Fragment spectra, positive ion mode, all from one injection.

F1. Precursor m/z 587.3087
strong (>30%): 213.1235 [C10H17N2O3+] 234.1124 [C13H16NO3+]
medium (5-30%): 116.0719 178.0515 214.1279 235.1163 262.1070 [C14H16NO4+] 263.1104
weak (<5%): 215.1237 232.0970 236.1193 264.1166 375.1876
Identity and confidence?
Ion formula probably C30H43N4O8+. This ion alone may not settle the call. Confidence 0.82. Retention 4.0 min.

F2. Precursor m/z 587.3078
strong (>30%): 213.1237 [C10H17N2O3+] 234.1129 [C13H16NO3+] 262.1064
medium (5-30%): 116.0732 178.0514 214.1263 235.1137
weak (<5%): 166.0505 178.0246 192.0647 232.0934 233.1120 234.0454 236.1184 263.1127 276.1167 277.1775 369.2452 374.2392 375.1870 513.2132 558.0195
Best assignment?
Ion formula probably C30H43N4O8+. This ion alone may not settle the call. Confidence 0.88. Retention 4.0 min.

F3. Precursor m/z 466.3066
strong (>30%): 98.0980 435.2635 [C27H35N2O3+ (loss of CH5N)]
medium (5-30%): 97.0938 99.1003 103.0412 110.0644 112.1175 119.0880 136.0634 137.1335 [C10H17+] 163.1322 171.1210 205.0306 213.1589 [C11H21N2O2+] 252.0808 [C19H10N+] 268.0928 270.1495 [C17H20NO2+ (loss of C11H20N2O)] 272.1366 281.0463 311.1552 331.1613 359.2152 407.1280 417.2527 [C27H33N2O2+ (loss of CH7NO)] 435.0992 436.2606 [C26H34N3O3+ (loss of C2H6)] 437.2628 466.3032 [C28H40N3O3+ (precursor)]
Which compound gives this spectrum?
Ion C28H40N3O3+, likely [M+H]+ of C28H39N3O3; structure open. A better scan would help confirm this. Confidence 0.73. Retention 4.0 min.
Structure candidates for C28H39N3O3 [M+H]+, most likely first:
0.37 Deoxycitrinadin B, CNC12CN3C(C)CCCC3CC1C(C)(C)C1(C2)C(=O)Nc2c(C(=O)C3OC3(C)C)cccc21
0.03 CNC12CN3C(C)CC(O)CC3CC1(O)C(C)(C)C1(C2)C(=O)Nc2c(C#CC(C)C)cccc21
0.60 other

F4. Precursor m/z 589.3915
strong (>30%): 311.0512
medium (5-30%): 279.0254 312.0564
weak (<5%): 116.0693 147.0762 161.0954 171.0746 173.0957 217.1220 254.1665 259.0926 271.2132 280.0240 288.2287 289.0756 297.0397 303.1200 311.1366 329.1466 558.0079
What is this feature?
Composition C27H53N6O8+; not identified further. Likely class: Carboxylic acids and derivatives. A better scan would help confirm this. Confidence 0.91. Retention 4.2 min.

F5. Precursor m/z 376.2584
strong (>30%): 209.1291 [C11H17N2O2+ (loss of C10H17NO)] 292.2012 [C16H26N3O2+ (loss of C5H8O)] 302.1845 376.2580 [C21H34N3O3+ (precursor)]
medium (5-30%): 208.1428 218.1281 [C12H16N3O+ (loss of C9H18O2)] 275.1721 293.1870 [C16H25N2O3+ (loss of C5H9N)] 303.1897
weak (<5%): 125.0733 126.0546 [C6H8NO2+] 191.1206 209.0725 210.1137 [C11H16NO3+ (loss of C10H18N2)] 218.0944 219.1140 [C12H15N2O2+ (loss of C9H19NO)] 219.1303 226.0874 228.1149 257.1665 274.1918 [C16H24N3O+ (loss of C5H10O2)] 275.1232 276.1754 294.1896 331.2164 343.2215 358.2472 359.2434
Annotation?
Composition C21H34N3O3+; not identified further. Confidence 0.94. Retention 5.2 min.

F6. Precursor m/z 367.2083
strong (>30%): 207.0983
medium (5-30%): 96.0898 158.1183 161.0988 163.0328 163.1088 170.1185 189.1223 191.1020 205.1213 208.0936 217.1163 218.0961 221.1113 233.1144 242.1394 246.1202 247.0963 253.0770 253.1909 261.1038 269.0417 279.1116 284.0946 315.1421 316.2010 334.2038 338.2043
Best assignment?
Ion formula probably C18H32NaO6+. A better scan would help confirm this. Retention 5.3 min.

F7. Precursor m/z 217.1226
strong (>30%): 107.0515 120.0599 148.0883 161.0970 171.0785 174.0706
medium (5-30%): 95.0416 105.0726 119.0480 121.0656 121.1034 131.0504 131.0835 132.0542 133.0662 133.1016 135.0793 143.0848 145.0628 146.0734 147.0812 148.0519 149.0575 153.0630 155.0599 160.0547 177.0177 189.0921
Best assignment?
Ion formula probably C14H17O2+. Some main peaks are unassigned, so the spectrum may be mixed. Retention 5.3 min.

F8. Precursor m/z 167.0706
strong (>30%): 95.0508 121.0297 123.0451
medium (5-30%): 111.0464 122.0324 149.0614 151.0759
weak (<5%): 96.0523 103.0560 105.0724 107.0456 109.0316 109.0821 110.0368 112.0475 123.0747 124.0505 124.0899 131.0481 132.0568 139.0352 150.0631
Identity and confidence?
Ion formula probably C9H11O3+. Retention 5.4 min.

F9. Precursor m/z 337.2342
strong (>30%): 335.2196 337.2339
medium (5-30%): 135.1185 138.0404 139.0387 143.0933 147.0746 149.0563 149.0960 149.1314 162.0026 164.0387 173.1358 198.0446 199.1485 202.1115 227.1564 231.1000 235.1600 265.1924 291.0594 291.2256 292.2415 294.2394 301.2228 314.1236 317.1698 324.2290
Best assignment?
Ion formula probably C18H34NaO4+. Retention 5.5 min.

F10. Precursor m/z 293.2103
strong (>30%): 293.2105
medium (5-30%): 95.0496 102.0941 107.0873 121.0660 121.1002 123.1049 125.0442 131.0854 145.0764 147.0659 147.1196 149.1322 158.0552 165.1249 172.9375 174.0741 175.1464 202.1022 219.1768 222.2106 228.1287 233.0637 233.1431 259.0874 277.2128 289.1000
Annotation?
Composition C18H29O3+; not identified further. A better scan would help confirm this. Retention 5.8 min.

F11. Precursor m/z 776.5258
strong (>30%): 776.5252 [C38H71N7NaO8+ (precursor)]
medium (5-30%): 339.2896 [C21H39O3+]
weak (<5%): 97.0653 127.0454 155.0625 195.0859 221.1027 319.2230 336.1811 337.2678 340.2874 409.2656 435.2589 477.2914 479.2189 479.2780 [C25H39N2O7+] 480.2932 481.2905 482.2916 483.3206 518.3250 522.3671 523.3585 546.3226 631.4354 632.4081 637.2764 774.5112
Identity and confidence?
Ion C38H71N7NaO8+, likely [M+Na]+ of C38H71N7O8; structure open. This ion alone may not settle the call. Confidence 0.74. Retention 6.0 min.

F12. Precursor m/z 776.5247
strong (>30%): 319.2233 339.2897 [C21H39O3+] 479.2139 [C20H32N4NaO8+] 481.2996 776.5266 [C38H71N7NaO8+ (precursor)]
medium (5-30%): 107.0910 184.0742 [C10H11NNaO+] 191.1764 222.1786 261.0956 302.2142 307.2368 340.2930 340.3273 341.2090 346.3285 [C16H40N7O+] 462.2910 464.2872 477.3055 478.2821 [C26H40NO7+] 479.2734 480.2106 480.3096 482.3008 483.3051 484.3240 644.0303 755.4706
Which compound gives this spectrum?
Ion C38H71N7NaO8+, likely [M+Na]+ of C38H71N7O8; structure open. This ion alone may not settle the call. Confidence 0.76. Retention 6.0 min.

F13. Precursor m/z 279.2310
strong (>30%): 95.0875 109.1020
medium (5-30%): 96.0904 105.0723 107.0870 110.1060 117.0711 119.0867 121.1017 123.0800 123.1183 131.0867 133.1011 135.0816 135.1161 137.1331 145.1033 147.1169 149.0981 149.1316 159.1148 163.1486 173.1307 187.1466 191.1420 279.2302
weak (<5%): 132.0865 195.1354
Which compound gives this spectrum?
Composition C18H31O2+; not identified further. A better scan would help confirm this. Some main peaks are unassigned, so the spectrum may be mixed. Retention 6.1 min.

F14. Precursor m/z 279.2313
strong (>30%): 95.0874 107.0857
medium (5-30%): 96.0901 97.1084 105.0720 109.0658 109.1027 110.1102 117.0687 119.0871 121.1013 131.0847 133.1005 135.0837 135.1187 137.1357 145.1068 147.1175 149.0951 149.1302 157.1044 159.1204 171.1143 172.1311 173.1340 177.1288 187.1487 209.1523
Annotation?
Composition C18H31O2+; not identified further. A better scan would help confirm this. Some main peaks are unassigned, so the spectrum may be mixed. Retention 6.1 min.

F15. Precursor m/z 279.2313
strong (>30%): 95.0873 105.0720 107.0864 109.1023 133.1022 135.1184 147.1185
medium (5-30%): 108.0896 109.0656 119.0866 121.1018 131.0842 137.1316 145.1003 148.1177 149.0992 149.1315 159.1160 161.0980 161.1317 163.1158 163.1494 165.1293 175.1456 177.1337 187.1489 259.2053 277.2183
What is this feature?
Composition C18H31O2+; not identified further. A better scan would help confirm this. Retention 6.1 min.

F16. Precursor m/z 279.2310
strong (>30%): 95.0866 [C7H11+ (loss of C11H20O2)] 107.0871 109.1019 [C8H13+ (loss of C10H18O2)] 121.1024
medium (5-30%): 96.0912 105.0708 [C8H9+ (loss of C10H22O2)] 110.1052 111.0812 [C7H11O+ (loss of C11H20O)] 117.0702 [C9H9+ (loss of C9H22O2)] 121.0650 [C8H9O+ (loss of C10H22O)] 123.0825 123.1185 131.0877 133.1006 [C10H13+ (loss of C8H18O2)] 135.1179 [C10H15+ (loss of C8H16O2)] 137.0990 137.1309 145.1029 147.1167 [C11H15+ (loss of C7H16O2)] 149.0968 [C10H13O+ (loss of C8H18O)] 149.1327 [C11H17+ (loss of C7H14O2)] 161.1329 [C12H17+ (loss of C6H14O2)] 163.1147 173.1321 175.1484 [C13H19+ (loss of C5H12O2)] 187.1488 277.2189 279.2319 [C18H31O2+ (precursor)]
Best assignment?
Composition C18H31O2+; not identified further. A better scan would help confirm this. Confidence 0.96. Retention 6.2 min.

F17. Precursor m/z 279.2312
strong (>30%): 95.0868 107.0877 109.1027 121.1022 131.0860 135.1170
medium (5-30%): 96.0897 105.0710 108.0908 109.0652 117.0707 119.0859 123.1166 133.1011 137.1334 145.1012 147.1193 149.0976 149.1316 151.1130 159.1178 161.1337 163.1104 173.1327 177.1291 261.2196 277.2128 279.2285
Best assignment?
Composition C18H31O2+; not identified further. A better scan would help confirm this. Retention 6.2 min.

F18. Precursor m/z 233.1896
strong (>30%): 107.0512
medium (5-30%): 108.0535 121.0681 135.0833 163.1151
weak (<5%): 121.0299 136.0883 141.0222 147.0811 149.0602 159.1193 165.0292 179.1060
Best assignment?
Ion formula probably C16H25O+. A better scan would help confirm this. Some main peaks are unassigned, so the spectrum may be mixed. Retention 6.4 min.

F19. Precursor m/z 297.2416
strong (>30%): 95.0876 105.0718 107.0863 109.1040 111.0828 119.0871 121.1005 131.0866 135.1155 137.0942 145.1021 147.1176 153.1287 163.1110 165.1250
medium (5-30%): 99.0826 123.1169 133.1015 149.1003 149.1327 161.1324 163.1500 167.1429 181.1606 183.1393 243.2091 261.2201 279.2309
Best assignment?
Composition C18H33O3+; not identified further. A better scan would help confirm this. Retention 6.5 min.

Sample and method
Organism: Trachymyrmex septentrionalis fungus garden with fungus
Instrument: maXis
Study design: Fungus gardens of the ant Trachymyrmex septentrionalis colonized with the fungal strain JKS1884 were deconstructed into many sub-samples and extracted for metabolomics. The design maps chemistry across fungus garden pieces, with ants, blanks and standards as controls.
Extract: dichloromethane-methanol 2:1
Method: C18 reverse phase, ESI positive, maXis Q-TOF
Strain: JKS1884
Material: fungus garden
Data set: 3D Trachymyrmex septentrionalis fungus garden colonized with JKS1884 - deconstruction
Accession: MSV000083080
